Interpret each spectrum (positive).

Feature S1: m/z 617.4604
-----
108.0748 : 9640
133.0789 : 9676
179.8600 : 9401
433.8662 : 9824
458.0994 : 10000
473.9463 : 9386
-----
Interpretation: Ion formula probably C32H66NaO9+. Another ion of the same compound would help confirm this. Observed at 11.1 min.

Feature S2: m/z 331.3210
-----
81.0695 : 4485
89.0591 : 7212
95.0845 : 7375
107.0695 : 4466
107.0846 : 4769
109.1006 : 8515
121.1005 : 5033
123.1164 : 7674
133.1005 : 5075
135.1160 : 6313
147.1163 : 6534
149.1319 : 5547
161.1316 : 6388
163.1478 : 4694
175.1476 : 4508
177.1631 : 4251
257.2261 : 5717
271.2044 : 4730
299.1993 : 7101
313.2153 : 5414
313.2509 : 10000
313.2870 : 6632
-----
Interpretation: Ion formula probably C20H43O3+. A better scan would help confirm this. Observed at 11.2 min.

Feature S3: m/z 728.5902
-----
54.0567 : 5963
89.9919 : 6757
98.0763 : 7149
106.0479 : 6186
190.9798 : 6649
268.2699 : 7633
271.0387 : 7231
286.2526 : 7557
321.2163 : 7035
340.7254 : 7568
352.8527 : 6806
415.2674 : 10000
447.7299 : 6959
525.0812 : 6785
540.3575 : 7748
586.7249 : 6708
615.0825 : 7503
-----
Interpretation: The ion is C38H82NO11+. A better scan would help confirm this. Observed at 11.3 min.

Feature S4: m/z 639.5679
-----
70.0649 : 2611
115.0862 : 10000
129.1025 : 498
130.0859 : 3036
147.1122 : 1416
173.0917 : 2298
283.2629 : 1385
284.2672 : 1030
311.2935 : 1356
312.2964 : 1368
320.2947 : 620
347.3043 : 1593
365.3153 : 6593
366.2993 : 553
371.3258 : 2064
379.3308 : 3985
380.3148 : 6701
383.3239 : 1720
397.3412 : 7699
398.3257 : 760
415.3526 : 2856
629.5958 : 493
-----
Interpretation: Tentatively 5-amino-2-(7-icosanoyloxytridecanoylamino)pentanoic acid, CCCCCCCCCCCCCCCCCCCC(=O)OC(CCCCCC)CCCCCC(=O)NC(CCCN)C(=O)O or a related isomer (C38H74N2O5, [M+H]+). Likely class: Carboxylic acids and derivatives. Observed at 11.4 min.
Assigned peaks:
  415.3526 = C23H47N2O4+
  398.3257 = C23H44NO4+
  397.3412 = C23H45N2O3+
  380.3148 = C23H42NO3+
  379.3308 = C23H43N2O2+
  371.3258 = C21H43N2O3+
  366.2993 = C22H40NO3+
  365.3153 = C22H41N2O2+
  347.3043 = C22H39N2O+
  311.2935 = C20H39O2+
  283.2629 = C18H35O2+
  173.0917 = C7H13N2O3+
  147.1122 = C6H15N2O2+
  130.0859 = C6H12NO2+
  129.1025 = C6H13N2O+
  115.0862 = C5H11N2O+
  70.0649 = C4H8N+

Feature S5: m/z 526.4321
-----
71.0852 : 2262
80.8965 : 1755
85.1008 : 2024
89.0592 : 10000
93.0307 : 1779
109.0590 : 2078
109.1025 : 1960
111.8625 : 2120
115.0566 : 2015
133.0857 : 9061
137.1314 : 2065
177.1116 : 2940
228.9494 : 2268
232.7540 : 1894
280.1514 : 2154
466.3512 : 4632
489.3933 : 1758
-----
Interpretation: Tentatively CCCCCCCCCCCCCOCCOCCOCCOCCOCCOCCOCCO or a related isomer (C27H56O8, [M+NH4]+). Observed at 11.4 min.
Assigned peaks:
  137.1314 = C10H17+
  85.1008 = C6H13+
  71.0852 = C5H11+
Ranked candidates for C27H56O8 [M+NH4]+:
  CCCCCCCCCCCCCOCCOCCOCCOCCOCCOCCOCCO 0.35
  CCCCCCCCOCCOCCOCCOCCOCCOCCOCCOCCCCC 0.07
  not listed 0.58

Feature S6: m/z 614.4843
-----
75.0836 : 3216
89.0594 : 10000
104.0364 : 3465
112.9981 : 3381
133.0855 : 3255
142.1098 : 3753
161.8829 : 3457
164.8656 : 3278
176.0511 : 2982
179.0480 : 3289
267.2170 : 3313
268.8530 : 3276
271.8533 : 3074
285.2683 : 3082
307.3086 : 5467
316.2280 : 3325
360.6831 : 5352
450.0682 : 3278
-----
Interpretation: Tentatively CCCCCCCCCCCCCOCCOCCOCCOCCOCCOCCOCCOCCOCCO or a related isomer (C31H64O10, [M+NH4]+). Observed at 11.5 min.

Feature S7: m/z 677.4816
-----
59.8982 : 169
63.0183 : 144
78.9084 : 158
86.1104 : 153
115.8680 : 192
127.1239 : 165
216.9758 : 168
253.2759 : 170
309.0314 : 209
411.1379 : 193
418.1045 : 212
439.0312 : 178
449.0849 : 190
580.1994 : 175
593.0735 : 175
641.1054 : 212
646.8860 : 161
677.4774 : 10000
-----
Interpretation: Ion formula probably C34H70NaO11+. Another ion of the same compound would help confirm this. Observed at 12.0 min.

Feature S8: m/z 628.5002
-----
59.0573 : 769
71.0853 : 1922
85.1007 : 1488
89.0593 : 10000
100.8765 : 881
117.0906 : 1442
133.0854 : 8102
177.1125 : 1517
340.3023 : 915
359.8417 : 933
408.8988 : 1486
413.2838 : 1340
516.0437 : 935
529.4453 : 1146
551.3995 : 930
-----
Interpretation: Tentatively CCCCCCCCCCCCCCOCCOCCOCCOCCOCCOCCOCCOCCOCCO or a related isomer (C32H66O10, [M+NH4]+). Likely class: Organooxygen compounds. Observed at 12.0 min.
Assigned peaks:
  529.4453 = C31H61O6+
  133.0854 = C6H13O3+
  117.0906 = C6H13O2+
  89.0593 = C4H9O2+
  85.1007 = C6H13+
  71.0853 = C5H11+
Ranked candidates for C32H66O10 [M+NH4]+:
  CCCCCCCCCCCCCCOCCOCCOCCOCCOCCOCCOCCOCCOCCO 0.64
  not listed 0.36

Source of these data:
Source given for the study: environmental samples
Mass spectrometer: LTQ Orbitrap Elite
Study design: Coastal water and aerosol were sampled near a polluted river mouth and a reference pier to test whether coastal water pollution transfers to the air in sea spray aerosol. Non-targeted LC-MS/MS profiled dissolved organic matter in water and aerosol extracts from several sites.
Run details: method: LC-MS/MS positive mode, LTQ Orbitrap Elite; extract: PPL solid-phase extraction; site: Tijuana River; latitude and longitude as deposited: 32.55 N, 117.08 W; material: seawater or river water; setting: river water (Tijuana River)
Project: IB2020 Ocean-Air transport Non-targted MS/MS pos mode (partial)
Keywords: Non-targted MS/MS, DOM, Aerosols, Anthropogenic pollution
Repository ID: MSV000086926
